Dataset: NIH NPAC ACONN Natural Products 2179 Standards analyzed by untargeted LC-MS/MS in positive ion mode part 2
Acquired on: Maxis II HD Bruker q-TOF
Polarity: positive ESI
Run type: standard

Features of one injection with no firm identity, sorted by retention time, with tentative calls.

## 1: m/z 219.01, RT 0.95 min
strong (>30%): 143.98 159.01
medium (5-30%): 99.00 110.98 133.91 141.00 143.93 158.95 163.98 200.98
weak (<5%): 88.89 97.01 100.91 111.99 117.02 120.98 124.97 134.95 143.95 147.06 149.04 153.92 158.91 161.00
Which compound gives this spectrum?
Likely inorganic or metal-containing ion. This scan alone may not settle the call. (p = 0.66)

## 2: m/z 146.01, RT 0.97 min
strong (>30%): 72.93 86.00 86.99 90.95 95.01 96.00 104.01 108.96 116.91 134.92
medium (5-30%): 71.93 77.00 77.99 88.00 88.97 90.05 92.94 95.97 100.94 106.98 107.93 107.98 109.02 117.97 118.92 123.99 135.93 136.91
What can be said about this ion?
Likely inorganic or metal-containing ion. This scan alone may not settle the call. (p = 0.78)

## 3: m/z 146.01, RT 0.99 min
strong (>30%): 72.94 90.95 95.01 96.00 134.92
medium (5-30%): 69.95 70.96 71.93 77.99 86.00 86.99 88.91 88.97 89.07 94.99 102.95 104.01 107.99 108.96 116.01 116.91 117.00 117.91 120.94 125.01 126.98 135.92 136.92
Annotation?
Likely inorganic or metal-containing ion. This scan alone may not settle the call. (p = 0.78)

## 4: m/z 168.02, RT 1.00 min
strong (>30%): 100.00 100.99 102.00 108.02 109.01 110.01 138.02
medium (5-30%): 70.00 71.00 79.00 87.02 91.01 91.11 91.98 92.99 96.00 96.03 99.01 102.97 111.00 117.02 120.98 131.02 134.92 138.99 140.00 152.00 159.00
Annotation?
Likely magnesium adduct ion: MgC5H8N2OS+. (p = 0.67)

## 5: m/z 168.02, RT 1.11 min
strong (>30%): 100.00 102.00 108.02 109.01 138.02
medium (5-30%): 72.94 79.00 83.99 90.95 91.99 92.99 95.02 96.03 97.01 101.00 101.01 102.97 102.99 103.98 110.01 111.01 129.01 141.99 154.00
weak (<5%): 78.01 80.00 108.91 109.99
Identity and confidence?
Likely calcium adduct ion: CaC5H8N2O2+. (p = 0.63)

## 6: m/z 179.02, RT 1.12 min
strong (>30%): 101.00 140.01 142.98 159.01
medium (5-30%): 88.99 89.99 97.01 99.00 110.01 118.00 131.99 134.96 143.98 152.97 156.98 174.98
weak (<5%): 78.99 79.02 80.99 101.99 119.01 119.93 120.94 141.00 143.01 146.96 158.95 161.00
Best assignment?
Ion formula probably C4H12NaO2S2+. This scan alone may not settle the call.

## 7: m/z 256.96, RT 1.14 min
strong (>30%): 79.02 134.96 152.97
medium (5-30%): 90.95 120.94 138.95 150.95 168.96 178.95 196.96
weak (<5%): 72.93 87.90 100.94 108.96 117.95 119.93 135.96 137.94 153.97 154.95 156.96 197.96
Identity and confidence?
Likely inorganic or metal-containing ion. (p = 0.80)

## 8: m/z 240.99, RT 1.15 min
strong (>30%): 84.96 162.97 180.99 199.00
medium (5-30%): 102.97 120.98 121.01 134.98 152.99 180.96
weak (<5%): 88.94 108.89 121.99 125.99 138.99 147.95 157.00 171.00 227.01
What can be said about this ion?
Likely inorganic or metal-containing ion. (p = 0.80)

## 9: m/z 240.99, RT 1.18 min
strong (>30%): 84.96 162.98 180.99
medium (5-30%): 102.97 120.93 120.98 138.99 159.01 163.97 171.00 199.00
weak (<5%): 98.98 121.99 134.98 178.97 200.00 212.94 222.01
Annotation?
Likely inorganic or metal-containing ion. (p = 0.80)

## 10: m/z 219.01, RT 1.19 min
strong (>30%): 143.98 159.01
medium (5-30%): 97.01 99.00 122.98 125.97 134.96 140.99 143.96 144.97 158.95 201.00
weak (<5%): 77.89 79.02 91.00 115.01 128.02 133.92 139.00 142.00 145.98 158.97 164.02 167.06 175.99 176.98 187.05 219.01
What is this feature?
Likely inorganic or metal-containing ion. This scan alone may not settle the call. (p = 0.65)

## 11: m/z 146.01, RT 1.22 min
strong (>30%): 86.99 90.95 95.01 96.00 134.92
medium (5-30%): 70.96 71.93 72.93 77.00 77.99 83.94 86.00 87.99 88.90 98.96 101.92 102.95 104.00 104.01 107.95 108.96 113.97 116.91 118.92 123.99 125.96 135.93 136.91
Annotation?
Likely inorganic or metal-containing ion. This scan alone may not settle the call. (p = 0.71)

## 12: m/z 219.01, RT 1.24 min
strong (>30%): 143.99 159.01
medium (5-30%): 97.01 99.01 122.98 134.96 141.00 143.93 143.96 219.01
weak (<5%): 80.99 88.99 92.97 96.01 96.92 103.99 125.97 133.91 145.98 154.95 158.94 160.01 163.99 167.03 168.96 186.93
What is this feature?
Likely inorganic or metal-containing ion. This scan alone may not settle the call. (p = 0.68)

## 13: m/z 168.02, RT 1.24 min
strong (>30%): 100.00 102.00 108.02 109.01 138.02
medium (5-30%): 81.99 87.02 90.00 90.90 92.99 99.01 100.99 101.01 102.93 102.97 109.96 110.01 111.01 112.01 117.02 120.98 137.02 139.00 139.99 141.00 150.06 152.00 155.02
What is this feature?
Likely magnesium adduct ion: MgC5H8N2OS+. (p = 0.67)

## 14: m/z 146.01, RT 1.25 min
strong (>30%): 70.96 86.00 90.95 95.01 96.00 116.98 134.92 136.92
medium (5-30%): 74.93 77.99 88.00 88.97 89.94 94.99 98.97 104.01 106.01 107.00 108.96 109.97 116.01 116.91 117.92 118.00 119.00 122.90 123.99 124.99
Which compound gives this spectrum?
Likely inorganic or metal-containing ion. This scan alone may not settle the call. (p = 0.69)

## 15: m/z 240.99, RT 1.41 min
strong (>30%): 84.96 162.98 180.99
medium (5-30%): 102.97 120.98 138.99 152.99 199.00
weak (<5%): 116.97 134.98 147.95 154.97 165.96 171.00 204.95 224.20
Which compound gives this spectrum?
Likely inorganic or metal-containing ion. (p = 0.80)

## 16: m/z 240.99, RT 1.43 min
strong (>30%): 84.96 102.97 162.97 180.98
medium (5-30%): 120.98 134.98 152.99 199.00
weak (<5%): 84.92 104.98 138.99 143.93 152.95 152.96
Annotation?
Likely inorganic or metal-containing ion. (p = 0.80)

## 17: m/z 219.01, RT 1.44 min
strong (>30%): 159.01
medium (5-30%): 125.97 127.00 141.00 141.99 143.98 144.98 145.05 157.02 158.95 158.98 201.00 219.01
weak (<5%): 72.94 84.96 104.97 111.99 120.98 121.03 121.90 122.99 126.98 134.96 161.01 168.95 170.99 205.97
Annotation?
Likely inorganic or metal-containing ion. This scan alone may not settle the call. (p = 0.69)

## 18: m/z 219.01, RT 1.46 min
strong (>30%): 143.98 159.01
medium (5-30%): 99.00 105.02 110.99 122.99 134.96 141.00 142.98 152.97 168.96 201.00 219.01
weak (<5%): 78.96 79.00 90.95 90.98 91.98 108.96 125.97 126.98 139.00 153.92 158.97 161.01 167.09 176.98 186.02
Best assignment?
Likely inorganic or metal-containing ion. This scan alone may not settle the call. (p = 0.51)

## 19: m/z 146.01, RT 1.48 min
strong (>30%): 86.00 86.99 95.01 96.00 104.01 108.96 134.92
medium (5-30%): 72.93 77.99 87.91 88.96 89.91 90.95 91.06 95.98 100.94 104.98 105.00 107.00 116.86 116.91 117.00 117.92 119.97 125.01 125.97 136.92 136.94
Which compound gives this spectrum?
Likely inorganic or metal-containing ion. This scan alone may not settle the call. (p = 0.72)
